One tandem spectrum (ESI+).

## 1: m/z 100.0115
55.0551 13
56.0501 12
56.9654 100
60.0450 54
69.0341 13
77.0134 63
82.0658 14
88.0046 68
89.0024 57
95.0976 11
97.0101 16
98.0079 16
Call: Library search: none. No confident formula. Eluted at 21 s.

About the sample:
Mass spectrometer: Q Exactive Plus
Preparation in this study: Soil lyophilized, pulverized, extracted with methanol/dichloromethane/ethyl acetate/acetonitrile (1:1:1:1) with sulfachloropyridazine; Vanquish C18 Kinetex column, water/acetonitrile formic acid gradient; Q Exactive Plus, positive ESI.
Run details: setting: city: Blue Springs; extract: methanol/dichloromethane/ethyl acetate/acetonitrile 1:1:1:1; material: backyard soil; method: C18 reverse phase, positive mode, Q Exactive Plus; state: MO
Title: Universtiy of Oklahoma USA soils 2019
Accession: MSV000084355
